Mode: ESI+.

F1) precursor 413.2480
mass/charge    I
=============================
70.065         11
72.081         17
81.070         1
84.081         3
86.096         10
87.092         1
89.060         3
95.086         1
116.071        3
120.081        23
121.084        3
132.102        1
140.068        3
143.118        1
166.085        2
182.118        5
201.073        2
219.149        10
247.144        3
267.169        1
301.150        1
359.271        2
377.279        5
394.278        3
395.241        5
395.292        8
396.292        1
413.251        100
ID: Fragments with one fitting formula: 120.081 C8H10N+, 116.071 C5H10NO2+, 86.096 C5H12N+, 72.081 C4H10N+, 70.065 C4H8N+. Elutes at 168 s.

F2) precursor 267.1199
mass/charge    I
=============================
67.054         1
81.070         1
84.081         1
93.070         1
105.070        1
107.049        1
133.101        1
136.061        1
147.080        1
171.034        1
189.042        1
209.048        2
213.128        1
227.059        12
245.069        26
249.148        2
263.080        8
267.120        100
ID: Best ion formula, uncertain: C12H20NaO5+. Another ion of the same compound would help confirm this. Elutes at 167 s.

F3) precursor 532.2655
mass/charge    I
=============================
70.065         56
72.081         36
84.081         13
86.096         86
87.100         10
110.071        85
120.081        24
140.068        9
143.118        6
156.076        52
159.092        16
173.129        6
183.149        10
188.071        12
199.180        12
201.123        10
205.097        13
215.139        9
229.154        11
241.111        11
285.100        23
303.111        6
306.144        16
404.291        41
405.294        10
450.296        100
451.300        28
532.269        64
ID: Fragments with one fitting formula: 156.076 C6H10N3O2+, 120.081 C8H10N+, 86.096 C5H12N+, 72.081 C4H10N+, 70.065 C4H8N+. Formula candidates: C24H42N3O8S+ (score 0.09, explains 92%); C28H42N3O3S2+ (score 0.08, explains 97%). Elutes at 170 s.

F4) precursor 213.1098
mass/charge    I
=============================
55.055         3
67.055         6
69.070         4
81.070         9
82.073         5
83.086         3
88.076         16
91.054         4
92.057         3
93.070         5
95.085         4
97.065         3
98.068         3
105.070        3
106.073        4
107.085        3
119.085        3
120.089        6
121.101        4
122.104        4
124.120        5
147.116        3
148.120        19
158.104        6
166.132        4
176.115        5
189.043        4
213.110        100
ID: Best ion formula, uncertain: C9H18NaO4+. This scan alone may not settle the call. Elutes at 168 s.

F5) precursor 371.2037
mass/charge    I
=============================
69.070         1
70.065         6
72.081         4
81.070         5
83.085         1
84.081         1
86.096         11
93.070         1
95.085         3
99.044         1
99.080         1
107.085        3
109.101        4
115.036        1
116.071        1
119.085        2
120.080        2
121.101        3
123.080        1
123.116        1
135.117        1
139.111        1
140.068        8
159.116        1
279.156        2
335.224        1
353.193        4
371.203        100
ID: Mass differences fit H2O to 353.193. Fragments with one fitting formula: 109.101 C8H13+, 86.096 C5H12N+, 81.070 C6H9+, 72.081 C4H10N+, 70.065 C4H8N+. Elutes at 173 s.

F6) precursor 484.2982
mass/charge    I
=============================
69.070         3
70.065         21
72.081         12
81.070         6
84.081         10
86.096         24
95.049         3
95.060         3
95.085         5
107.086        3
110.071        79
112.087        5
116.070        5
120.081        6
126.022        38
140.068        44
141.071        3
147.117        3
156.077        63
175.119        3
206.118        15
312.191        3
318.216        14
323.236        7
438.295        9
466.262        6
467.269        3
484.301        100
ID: Mass differences fit CH2O2 to 438.295. Best ion formula, uncertain: C24H42N3O7+. This scan alone may not settle the call. Elutes at 169 s.

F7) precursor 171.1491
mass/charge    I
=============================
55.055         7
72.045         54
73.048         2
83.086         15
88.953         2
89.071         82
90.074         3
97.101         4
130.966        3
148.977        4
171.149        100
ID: C9H19N2O+; most likely C9H18N2O as [M+H]+. No structure assigned. Elutes at 168 s.
Possible structures for C9H18N2O [M+H]+ (probability): 3-Cyclohexyl-1,1-dimethylurea, CN(C)C(=O)NC1CCCCC1: 28%; something else: 72%

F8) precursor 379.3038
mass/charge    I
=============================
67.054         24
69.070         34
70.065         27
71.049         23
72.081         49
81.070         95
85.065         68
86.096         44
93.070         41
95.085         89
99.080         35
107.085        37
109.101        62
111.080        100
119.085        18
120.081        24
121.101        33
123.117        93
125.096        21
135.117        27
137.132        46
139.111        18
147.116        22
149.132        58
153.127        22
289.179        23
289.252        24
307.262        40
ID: Fragments with one fitting formula: 149.132 C11H17+, 123.117 C9H15+, 109.101 C8H13+, 95.085 C7H11+, 81.070 C6H9+. Elutes at 170 s.

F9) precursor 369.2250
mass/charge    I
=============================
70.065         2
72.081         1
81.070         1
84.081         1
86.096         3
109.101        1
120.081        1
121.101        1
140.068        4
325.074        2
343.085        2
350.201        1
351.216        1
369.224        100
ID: Mass differences fit H2O to 351.216. Fragments with one fitting formula: 120.081 C8H10N+, 86.096 C5H12N+, 84.081 C5H10N+, 72.081 C4H10N+, 70.065 C4H8N+. Elutes at 173 s.

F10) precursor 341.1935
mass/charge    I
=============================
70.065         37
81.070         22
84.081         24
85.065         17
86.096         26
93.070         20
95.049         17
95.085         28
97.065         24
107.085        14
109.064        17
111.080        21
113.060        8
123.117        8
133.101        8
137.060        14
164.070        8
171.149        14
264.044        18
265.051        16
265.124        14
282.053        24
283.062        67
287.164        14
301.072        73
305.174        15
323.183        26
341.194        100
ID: Mass differences fit H2O to 323.183, 2 H2O to 305.174, 3 H2O to 287.164. Fragments with one fitting formula: 95.085 C7H11+, 86.096 C5H12N+, 84.081 C5H10N+, 81.070 C6H9+, 70.065 C4H8N+. Elutes at 168 s.

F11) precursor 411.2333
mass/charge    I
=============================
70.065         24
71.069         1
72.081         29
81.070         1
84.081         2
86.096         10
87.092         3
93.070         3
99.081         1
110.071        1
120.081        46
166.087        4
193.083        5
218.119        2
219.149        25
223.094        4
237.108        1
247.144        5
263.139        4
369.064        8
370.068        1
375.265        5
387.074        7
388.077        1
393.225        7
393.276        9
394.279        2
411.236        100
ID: Mass differences fit H2O to 393.225. Fragments with one fitting formula: 120.081 C8H10N+, 93.070 C7H9+, 86.096 C5H12N+, 72.081 C4H10N+, 70.065 C4H8N+. Formula candidates: C17H35N2O9+ (score 0.45, explains 75%). Elutes at 169 s.

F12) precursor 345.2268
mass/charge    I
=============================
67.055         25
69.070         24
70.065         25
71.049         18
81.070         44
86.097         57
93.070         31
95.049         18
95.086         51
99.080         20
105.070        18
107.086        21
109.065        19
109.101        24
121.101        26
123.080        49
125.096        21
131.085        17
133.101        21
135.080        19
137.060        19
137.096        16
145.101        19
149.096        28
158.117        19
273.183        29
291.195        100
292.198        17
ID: Mass differences fit 3 H2O to 291.195. Fragments with one fitting formula: 121.101 C9H13+, 95.086 C7H11+, 93.070 C7H9+, 86.097 C5H12N+, 81.070 C6H9+. Elutes at 171 s.

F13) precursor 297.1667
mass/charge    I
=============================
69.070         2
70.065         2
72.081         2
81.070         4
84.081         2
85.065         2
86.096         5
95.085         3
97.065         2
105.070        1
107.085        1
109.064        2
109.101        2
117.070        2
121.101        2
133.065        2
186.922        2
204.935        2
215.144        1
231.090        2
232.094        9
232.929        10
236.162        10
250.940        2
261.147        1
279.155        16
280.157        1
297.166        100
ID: Mass differences fit H2O to 279.155. Fragments with one fitting formula: 95.085 C7H11+, 86.096 C5H12N+, 81.070 C6H9+, 70.065 C4H8N+, 69.070 C5H9+. Elutes at 167 s.

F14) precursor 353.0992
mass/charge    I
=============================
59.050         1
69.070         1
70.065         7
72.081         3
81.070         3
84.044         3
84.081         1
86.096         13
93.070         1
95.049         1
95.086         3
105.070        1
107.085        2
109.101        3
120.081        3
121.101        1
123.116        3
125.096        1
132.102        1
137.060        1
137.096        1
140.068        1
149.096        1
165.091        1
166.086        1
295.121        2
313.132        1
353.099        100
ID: Fragments with one fitting formula: 120.081 C8H10N+, 109.101 C8H13+, 86.096 C5H12N+, 84.044 C4H6NO+, 70.065 C4H8N+. Formula candidates: C15H17N2O8+ (score 0.09, explains 88%). Elutes at 172 s.

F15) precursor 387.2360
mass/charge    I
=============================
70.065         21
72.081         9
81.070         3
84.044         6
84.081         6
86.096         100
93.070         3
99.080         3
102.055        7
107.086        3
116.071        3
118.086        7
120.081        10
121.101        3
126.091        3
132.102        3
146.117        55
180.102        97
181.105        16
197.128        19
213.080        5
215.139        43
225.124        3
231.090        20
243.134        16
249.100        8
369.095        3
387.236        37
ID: Fragments with one fitting formula: 120.081 C8H10N+, 102.055 C4H8NO2+, 86.096 C5H12N+, 72.081 C4H10N+, 70.065 C4H8N+. Elutes at 166 s.

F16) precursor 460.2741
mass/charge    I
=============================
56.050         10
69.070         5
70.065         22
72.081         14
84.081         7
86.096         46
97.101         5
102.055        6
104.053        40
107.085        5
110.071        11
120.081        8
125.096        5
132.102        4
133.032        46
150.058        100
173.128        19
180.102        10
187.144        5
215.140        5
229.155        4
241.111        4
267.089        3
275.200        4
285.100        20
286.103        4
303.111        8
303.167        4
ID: Best ion formula, uncertain: C23H42NO6S+. Elutes at 167 s.

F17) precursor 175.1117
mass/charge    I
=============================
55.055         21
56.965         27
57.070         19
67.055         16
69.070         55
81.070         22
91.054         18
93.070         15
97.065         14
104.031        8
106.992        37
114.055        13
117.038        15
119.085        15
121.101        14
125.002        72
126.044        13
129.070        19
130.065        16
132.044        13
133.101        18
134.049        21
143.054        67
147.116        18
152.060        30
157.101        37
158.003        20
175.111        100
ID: Mass differences fit H2O to 157.101, CO to 147.116, C2H2O to 133.101, C2H6O to 129.070. Best ion formula, uncertain: C12H15O+. May be an in-source fragment. Elutes at 170 s.

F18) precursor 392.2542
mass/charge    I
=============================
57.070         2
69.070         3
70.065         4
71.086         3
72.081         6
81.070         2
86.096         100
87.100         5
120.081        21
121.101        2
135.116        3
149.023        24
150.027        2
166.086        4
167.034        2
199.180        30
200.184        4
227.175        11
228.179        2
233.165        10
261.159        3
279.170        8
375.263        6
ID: [M+H]+ of C21H33N3O4; a weak lead is Leu-Ile-Phe, CCC(C)C(NC(=O)C(N)CC(C)C)C(=O)NC(Cc1ccccc1)C(=O)O or something close to it. Likely class: Polypeptides. Elutes at 168 s.

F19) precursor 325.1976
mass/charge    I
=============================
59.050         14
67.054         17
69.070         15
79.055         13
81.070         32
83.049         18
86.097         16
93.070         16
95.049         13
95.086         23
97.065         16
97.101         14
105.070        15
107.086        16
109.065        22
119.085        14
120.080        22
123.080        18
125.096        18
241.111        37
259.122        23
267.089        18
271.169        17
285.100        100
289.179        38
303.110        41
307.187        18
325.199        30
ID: Mass differences fit H2O to 307.187. Fragments with one fitting formula: 120.080 C8H10N+, 95.086 C7H11+, 86.097 C5H12N+, 81.070 C6H9+, 67.054 C5H7+. Elutes at 170 s.

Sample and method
Organism or sample type: Mus musculus
Acquired on: Q Exactive
Strain: C57BL/6N
Material: feces
Method: C18 UHPLC, Q Exactive, positive mode
Title: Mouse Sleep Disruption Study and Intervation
Keywords: Sleep Disruption
